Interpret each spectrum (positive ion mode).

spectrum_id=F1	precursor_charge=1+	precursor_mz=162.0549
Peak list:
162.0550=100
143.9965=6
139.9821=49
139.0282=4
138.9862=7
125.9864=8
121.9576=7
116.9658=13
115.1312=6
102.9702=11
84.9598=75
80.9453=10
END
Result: Reads as magnesium adduct ion (MgC3H12N3OS+). Retention 2.1 min.

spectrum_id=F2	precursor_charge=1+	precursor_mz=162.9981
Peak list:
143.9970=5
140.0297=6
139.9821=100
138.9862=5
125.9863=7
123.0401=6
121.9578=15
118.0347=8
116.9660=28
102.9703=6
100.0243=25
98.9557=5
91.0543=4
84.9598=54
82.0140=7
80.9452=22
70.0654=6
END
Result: Reads as inorganic or metal-containing ion. Retention 2.1 min.

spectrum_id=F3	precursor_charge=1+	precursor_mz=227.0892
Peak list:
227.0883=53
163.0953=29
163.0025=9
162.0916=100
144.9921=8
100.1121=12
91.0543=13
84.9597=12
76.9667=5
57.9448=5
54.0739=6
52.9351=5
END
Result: Small ions: 91.0543 C7H7+. Formula: undetermined. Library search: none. Retention 2.2 min.

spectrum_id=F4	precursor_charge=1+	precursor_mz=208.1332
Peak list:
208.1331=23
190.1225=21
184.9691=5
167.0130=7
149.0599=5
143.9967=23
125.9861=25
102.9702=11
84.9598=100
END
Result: Tentative composition C12H18NO2+. This ion alone may not settle the call. Some main peaks are unassigned, so the spectrum may be mixed. Retention 2.2 min.

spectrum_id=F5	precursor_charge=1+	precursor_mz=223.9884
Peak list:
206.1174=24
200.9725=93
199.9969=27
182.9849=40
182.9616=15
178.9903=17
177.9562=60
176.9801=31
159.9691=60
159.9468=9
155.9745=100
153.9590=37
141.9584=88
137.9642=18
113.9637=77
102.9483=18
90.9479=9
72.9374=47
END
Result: Reads as inorganic or metal-containing ion. Retention 2.2 min.

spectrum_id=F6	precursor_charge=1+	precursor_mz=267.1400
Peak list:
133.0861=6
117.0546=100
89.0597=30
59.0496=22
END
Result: Small ions: 89.0597 C4H9O2+, 59.0496 C3H7O+. Possible markers: 89.0597 (polyethylene glycol unit). Formula: undetermined. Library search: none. Retention 2.2 min.

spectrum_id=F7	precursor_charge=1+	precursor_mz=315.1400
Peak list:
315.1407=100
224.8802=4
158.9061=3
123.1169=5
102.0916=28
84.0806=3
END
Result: Small ions: 123.1169 C9H15+, 102.0916 C5H12NO+, 84.0806 C5H10N+. Formula: undetermined. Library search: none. Retention 2.2 min.

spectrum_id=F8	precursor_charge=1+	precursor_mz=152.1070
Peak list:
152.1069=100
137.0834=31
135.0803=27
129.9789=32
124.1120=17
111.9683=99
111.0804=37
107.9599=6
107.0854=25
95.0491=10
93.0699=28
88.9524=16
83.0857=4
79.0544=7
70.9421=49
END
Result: Composition C9H14NO+; not identified further. Retention 2.2 min.

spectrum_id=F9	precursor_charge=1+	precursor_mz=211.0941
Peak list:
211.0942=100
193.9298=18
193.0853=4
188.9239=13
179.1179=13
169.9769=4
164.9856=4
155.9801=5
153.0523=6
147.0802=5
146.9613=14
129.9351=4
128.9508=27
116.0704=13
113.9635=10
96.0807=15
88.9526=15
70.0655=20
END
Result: Reads as inorganic or metal-containing ion. This scan alone may not settle the call. Retention 2.2 min.

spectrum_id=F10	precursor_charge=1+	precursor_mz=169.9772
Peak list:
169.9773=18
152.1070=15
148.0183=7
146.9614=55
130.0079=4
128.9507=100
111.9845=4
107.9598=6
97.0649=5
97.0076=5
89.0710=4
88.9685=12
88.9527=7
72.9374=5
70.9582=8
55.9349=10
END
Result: Reads as inorganic or metal-containing ion. Retention 2.3 min.

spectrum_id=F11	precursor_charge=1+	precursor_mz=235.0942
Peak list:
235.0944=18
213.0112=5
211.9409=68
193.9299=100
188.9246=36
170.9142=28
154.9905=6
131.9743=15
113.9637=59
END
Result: Reads as inorganic or metal-containing ion. Retention 2.3 min.

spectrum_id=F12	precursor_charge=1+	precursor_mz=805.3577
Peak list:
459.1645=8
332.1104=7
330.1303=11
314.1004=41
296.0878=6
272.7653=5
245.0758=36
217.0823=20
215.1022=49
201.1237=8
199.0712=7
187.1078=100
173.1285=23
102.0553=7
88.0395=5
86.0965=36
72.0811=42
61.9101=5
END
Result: C32H53N8O16+; most likely C32H52N8O16 as [M+H]+. No structure assigned. Retention 2.3 min.
Peak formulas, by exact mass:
- 72.0811 C4H10N+
- 86.0965 C5H12N+
- 88.0395 C3H6NO2+
- 102.0553 C4H8NO2+
- 173.1285 C8H17N2O2+
- 187.1078 C8H15N2O3+
- 199.0712 C8H11N2O4+
- 201.1237 C9H17N2O3+
- 215.1022 C9H15N2O4+
- 245.0758 C7H11N5O5+•
- 296.0878 C12H14N3O6+
- 314.1004 C13H12N7O3+
- 332.1104 C13H14N7O4+

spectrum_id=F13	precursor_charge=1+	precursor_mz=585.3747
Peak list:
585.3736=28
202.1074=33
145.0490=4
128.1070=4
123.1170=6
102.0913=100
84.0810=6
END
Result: Tentative composition C30H53N2O9+. Retention 2.3 min.
Candidates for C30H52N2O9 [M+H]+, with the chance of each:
- CC1(C)CC(OC(=O)CCC(=O)OC2CC(C)(C)N(CCOC(=O)CCC(=O)O)C(C)(C)C2)CC(C)(C)N1CCO (in silico): 10%
- other: 90%
Peak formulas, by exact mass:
- 84.0810 C5H10N+
- 102.0913 C5H12NO+
- 123.1170 C9H15+
- 128.1070 C7H14NO+
- 145.0490 C6H9O4+
- 202.1074 C9H16NO4+
- 585.3736 C30H53N2O9+ (precursor)

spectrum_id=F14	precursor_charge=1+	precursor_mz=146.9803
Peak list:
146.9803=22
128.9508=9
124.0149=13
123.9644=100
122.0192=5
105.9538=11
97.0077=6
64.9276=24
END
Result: Reads as inorganic or metal-containing ion. This scan alone may not settle the call. Retention 2.4 min.

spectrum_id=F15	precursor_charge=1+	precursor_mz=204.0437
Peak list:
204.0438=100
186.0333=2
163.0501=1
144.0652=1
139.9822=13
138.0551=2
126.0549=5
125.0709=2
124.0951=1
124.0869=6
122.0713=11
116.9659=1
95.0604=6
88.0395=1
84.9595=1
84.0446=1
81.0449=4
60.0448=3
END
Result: C6H10N3O3S+; most likely C6H9N3O3S as [M+H]+. No structure assigned. Retention 2.4 min.
Candidates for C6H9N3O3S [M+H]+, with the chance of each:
- (4-amino-2-methylpyrimidin-5-yl)methanesulfonic acid, Cc1ncc(CS(=O)(=O)O)c(N)n1: 6%
- (4,6-dimethylpyrimidin-2-yl)sulfamic acid, Cc1cc(C)nc(NS(=O)(=O)O)n1: 6%
- other: 88%
Peak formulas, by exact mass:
- 60.0448 C2H6NO+
- 81.0449 C4H5N2+
- 84.0446 C4H6NO+
- 88.0395 C3H6NO2+
- 95.0604 C5H7N2+
- 122.0713 C6H8N3+ loss of H2O3S
- 124.0869 C6H10N3+ loss of SO3
- 125.0709 C6H9N2O+ loss of HNO2S
- 126.0549 C6H8NO2+ loss of H2N2OS
- 144.0652 C6H10NO3+ loss of N2S
- 186.0333 C6H8N3O2S+ loss of H2O
- 204.0438 C6H10N3O3S+ (precursor)

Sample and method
Organism or sample type: Mus musculus
MS platform: Q Exactive
Run details: treatment: control (no sleep deprivation); material: serum; health: healthy; method: C18 reverse phase, positive mode, Q Exactive; extract: methanol-water (4:1); strain: C57BL/6N
Data set: ONR Primary - plasma
